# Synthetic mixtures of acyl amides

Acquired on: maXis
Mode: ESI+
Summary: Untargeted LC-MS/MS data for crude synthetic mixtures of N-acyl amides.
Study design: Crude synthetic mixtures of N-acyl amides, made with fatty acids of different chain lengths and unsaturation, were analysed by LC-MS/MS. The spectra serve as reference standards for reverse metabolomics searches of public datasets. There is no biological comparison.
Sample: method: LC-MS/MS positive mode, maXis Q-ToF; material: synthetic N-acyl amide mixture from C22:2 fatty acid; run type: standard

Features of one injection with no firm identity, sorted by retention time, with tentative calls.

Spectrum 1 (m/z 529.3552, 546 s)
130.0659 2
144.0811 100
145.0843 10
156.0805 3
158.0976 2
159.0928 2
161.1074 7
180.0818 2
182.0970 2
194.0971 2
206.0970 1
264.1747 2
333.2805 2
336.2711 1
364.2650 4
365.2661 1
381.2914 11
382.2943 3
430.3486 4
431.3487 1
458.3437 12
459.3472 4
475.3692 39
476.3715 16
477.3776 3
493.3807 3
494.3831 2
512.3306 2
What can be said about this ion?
Ranked ion formulas (unconfirmed): C32H50ClN2O2+, score 0.14. By mass alone: 161.1074 C10H13N2+.

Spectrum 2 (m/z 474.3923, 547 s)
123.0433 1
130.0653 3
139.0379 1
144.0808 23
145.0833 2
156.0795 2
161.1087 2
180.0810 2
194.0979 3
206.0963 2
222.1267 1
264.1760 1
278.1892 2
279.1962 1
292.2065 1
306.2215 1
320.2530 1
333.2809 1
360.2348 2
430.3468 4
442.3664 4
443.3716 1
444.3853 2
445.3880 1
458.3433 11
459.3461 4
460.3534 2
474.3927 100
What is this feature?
Best ion formula, uncertain: C28H53NNaO3+. This ion alone may not settle the call.

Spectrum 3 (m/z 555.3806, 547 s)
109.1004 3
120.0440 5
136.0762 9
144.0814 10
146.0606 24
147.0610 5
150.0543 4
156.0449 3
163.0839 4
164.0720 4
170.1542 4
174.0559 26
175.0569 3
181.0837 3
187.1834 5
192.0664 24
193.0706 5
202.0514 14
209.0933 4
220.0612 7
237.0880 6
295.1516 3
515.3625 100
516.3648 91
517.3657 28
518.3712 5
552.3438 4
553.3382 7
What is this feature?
By mass alone: 136.0762 C8H10NO+.

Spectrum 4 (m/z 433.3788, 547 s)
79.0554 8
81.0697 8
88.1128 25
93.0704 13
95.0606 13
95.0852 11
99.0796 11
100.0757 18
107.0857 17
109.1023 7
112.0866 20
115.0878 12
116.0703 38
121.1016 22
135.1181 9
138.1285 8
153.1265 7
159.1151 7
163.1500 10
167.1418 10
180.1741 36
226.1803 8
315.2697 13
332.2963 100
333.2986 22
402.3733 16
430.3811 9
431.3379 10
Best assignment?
By mass alone: 138.1285 C9H16N+, 121.1016 C9H13+, 116.0703 C5H10NO2+, 112.0866 C5H10N3+, 107.0857 C8H11+, 100.0757 C5H10NO+, 95.0852 C7H11+, 95.0606 C5H7N2+, 93.0704 C7H9+, 88.1128 C5H14N+, 81.0697 C6H9+.

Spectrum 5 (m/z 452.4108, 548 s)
88.1123 100 C5H14N+
93.0703 12 C7H9+
95.0860 17 C7H11+
107.0858 14 C8H11+
109.1012 16 C8H13+
121.1018 17 C9H13+
135.1173 15 C10H15+
149.1326 10 C11H17+
156.1384 9 C9H18NO+
163.1489 13 C12H19+
180.1752 77 C12H22N+
181.1786 11
208.1707 25 C13H22NO+
226.1811 71 C13H24NO2+
227.1833 9
235.2067 24 C16H27O+
268.2640 11 C17H34NO+ (loss of C11H20O2)
296.2597 32 C18H34NO2+ (loss of C10H20O)
298.2736 12 C18H36NO2+ (loss of C10H18O)
315.2692 10
322.3112 84 C21H40NO+ (loss of C7H14O2)
323.3145 20
333.2802 31
352.3223 12 C22H42NO2+ (loss of C6H12O)
392.3892 14 C26H50NO+ (loss of C2H4O2)
402.3744 12 C27H48NO+ (loss of CH6O2)
420.3852 57 C27H50NO2+ (loss of CH4O)
421.3878 18
Which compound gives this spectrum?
Best ion formula, uncertain: C28H54NO3+. Confidence 0.77.

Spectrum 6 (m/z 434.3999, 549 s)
81.0695 14 C6H9+
88.1136 25
93.0710 33 C7H9+
95.0605 30
95.0859 19 C7H11+
97.0646 12 C6H9O+
100.0760 18 C5H10NO+
107.0861 23 C8H11+
109.1009 11 C8H13+
112.0889 23
116.0710 100 C5H10NO2+
117.0738 11
121.1015 19 C9H13+
135.1165 16 C10H15+
144.0816 10
149.1311 14
177.1659 11
180.1740 21 C12H22N+
265.7216 12
274.7336 9
298.2806 11
314.2798 11
315.2745 10
332.2950 88 C22H38NO+ (loss of C6H14O)
333.2984 21
402.3745 20 C27H48NO+ (loss of CH4O)
432.3461 9
434.4013 83 precursor
What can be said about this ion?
Best ion formula, uncertain: C28H52NO2+. Confidence 0.75.
Structure candidates for C28H48O2 [M+NH4]+, most likely first: CCC(C)(O)CCC(C)C1CCC2C3CC=C4CC(C)(O)CCC4(C)C3CCC12C 0.08; CC(CCC(C)C(C)(C)O)C1CCC2C3CC=C4CC(O)CCC4(C)C3CCC12C 0.05; none of these 0.87

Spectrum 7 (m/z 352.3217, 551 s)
81.0701 8 C6H9+
83.0869 2
86.0962 2 C5H12N+
88.1123 11 C5H14N+
93.0701 3 C7H9+
95.0852 10 C7H11+
107.0845 2
109.1022 8 C8H13+
114.0910 2 C6H12NO+
121.1019 3 C9H13+
133.1011 2 C10H13+
135.1176 2 C10H15+
142.1242 3
156.1385 5 C9H18NO+ (loss of C13H24O)
159.1173 2 C12H15+ (loss of C10H27NO2)
170.1545 6 C10H20NO+ (loss of C12H22O)
184.1694 5 C11H22NO+ (loss of C11H20O)
198.1861 3 C12H24NO+ (loss of C10H18O)
212.2014 3 C13H26NO+ (loss of C9H16O)
226.2165 5 C14H28NO+ (loss of C8H14O)
232.2045 2
240.2315 3 C15H30NO+ (loss of C7H12O)
250.2168 3 C16H28NO+ (loss of C6H14O)
254.2481 3 C16H32NO+ (loss of C6H10O)
294.2826 3
320.2963 8 C21H38NO+ (loss of CH4O)
324.3259 3 C21H42NO+ (loss of CO)
352.3213 100 precursor
What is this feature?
Best ion formula, uncertain: C22H42NO2+. Confidence 0.84.

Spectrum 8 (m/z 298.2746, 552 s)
79.0546 3
81.0695 26 C6H9+
83.0847 9 C6H11+
85.0665 5
88.1123 100 C5H14N+
91.0562 4
93.0707 4 C7H9+
95.0500 5 C6H7O+
95.0852 45 C7H11+
96.0882 7
97.0630 6
97.1030 7
107.0856 9 C8H11+ (loss of C10H25NO2)
109.1017 32 C8H13+ (loss of C10H23NO2)
110.1041 6
119.0859 10 C9H11+ (loss of C9H25NO2)
121.1013 3
123.1162 8 C9H15+ (loss of C9H21NO2)
133.1020 4 C10H13+ (loss of C8H23NO2)
135.1153 4
147.1195 5
148.1154 4
151.1472 3
175.1469 10
193.1601 6
280.2727 4
298.2757 39 precursor
Annotation?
Likely formula C18H35NO2 ([M+H]+, ion C18H36NO2+). Confidence 0.77.

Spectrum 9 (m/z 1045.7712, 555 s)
130.0651 4
132.0817 1
146.0599 3
159.0925 25 C10H11N2+
160.0958 4
170.0612 1
187.0875 2
188.0712 61 C11H10NO2+
189.0743 8
205.0979 100 C11H13N2O2+
206.1014 12
207.1033 1
319.3013 1
477.3850 14 C32H49N2O+
478.3890 5
479.3961 2
495.3941 2
505.3791 5 C33H49N2O2+
506.3807 2
523.3906 46
524.3939 18
525.3975 4
Best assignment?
Likely formula C33H50N2O3 ([2M+H]+, ion C66H101N4O6+). This ion alone may not settle the call. Confidence 0.88.

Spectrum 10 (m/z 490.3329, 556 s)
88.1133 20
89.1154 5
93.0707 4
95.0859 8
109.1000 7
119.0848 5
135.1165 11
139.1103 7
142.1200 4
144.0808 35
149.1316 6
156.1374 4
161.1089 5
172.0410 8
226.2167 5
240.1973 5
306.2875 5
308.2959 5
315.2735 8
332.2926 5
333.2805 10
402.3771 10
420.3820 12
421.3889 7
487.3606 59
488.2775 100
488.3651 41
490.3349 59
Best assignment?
The ion is C27H49NNaO3S+. This ion alone may not settle the call. Some main peaks are unassigned, so the spectrum may be mixed.

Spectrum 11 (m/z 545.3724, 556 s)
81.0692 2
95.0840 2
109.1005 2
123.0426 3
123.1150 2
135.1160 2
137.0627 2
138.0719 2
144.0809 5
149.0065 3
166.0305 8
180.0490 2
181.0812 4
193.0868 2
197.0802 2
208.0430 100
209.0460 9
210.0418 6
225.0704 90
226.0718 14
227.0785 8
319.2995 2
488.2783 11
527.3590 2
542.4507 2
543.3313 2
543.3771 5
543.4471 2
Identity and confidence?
Best ion formula, uncertain: C30H54KN2O4+. This ion alone may not settle the call.

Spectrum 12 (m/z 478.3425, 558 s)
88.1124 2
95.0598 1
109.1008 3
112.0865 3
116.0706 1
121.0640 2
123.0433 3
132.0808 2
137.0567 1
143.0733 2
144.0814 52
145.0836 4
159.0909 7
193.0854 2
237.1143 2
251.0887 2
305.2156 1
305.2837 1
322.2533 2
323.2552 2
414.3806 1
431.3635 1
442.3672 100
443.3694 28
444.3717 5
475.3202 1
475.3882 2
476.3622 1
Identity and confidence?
Mass differences fit HCl to 442.3672.

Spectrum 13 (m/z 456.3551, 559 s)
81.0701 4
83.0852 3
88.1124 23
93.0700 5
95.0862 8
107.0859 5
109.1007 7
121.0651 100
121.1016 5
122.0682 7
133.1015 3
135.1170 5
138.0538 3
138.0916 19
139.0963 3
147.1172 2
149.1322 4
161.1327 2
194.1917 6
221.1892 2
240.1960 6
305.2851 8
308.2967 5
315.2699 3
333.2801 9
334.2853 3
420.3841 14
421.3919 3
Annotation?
By mass alone: 138.0916 C8H12NO+, 121.1016 C9H13+, 121.0651 C8H9O+, 109.1007 C8H13+, 95.0862 C7H11+, 88.1124 C5H14N+.

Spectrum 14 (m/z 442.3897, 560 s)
81.0704 8 C6H9+
83.0856 10 C6H11+
88.1127 100
95.0611 5
95.0859 27 C7H11+
97.1015 7 C7H13+
109.1011 19 C8H13+
114.0927 6
123.1182 5
126.0222 24
133.1010 5 C10H13+
142.1227 30
156.1391 12 C9H18NO+
170.1553 9
175.1478 7 C13H19+
184.1701 10 C11H22NO+
193.1597 5 C13H21O+
198.1857 10 C12H24NO+
212.2013 5 C13H26NO+
226.2184 5
254.2481 6 C16H32NO+ (loss of C10H20O3)
268.2649 22 C17H34NO+ (loss of C9H18O3)
269.2677 5
275.7121 8
284.2253 6
284.7261 5
298.2744 86 C18H36NO2+ (loss of C8H16O2)
299.2781 18
Which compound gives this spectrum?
Best ion formula, uncertain: C26H52NO4+. Confidence 0.89.

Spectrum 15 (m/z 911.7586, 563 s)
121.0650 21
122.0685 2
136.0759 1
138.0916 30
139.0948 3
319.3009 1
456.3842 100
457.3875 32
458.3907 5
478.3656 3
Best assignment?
Possibly a dimer of the ion at 456.3842. By mass alone: 138.0916 C8H12NO+, 121.0650 C8H9O+.

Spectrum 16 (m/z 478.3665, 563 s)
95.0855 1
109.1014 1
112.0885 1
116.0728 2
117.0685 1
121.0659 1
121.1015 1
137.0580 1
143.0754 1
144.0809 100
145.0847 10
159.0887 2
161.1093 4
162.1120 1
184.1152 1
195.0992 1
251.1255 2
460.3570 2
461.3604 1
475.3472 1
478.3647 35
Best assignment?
Best ion formula, uncertain: C32H48NO2+. A better scan would help confirm this. Confidence 0.77.

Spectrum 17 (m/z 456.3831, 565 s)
81.0700 2
88.1124 7 C5H14N+
91.0542 2
93.0700 3
95.0857 4
103.0547 3
105.0445 1
107.0858 1
109.1013 2
119.0853 1
121.0649 100 C8H9O+
121.1006 2
122.0684 10
123.1174 1
133.1013 1
135.1177 2
136.0766 1
138.0914 17 C8H12NO+
139.0939 2
147.1171 1
151.1113 1
269.1682 1
319.2996 1
320.2954 2
331.2654 3
418.3702 2
456.3824 9 precursor
Best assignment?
Likely formula C30H49NO2 ([M+H]+, ion C30H50NO2+). Confidence 0.75.

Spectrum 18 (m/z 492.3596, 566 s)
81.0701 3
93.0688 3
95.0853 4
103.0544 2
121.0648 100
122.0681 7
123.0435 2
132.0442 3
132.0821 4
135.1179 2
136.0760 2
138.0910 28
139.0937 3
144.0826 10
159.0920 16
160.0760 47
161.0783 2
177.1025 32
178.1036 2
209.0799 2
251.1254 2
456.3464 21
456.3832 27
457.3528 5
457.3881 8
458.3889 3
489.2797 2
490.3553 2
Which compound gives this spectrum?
Mass differences fit HCl to 456.3832. By mass alone: 159.0920 C10H11N2+.

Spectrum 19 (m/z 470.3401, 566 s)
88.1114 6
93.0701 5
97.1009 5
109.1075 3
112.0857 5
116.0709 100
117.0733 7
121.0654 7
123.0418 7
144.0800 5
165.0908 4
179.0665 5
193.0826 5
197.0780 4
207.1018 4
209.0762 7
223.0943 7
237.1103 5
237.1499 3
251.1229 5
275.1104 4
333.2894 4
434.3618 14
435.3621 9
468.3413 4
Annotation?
By mass alone: 121.0654 C8H9O+, 116.0709 C5H10NO2+, 97.1009 C7H13+.
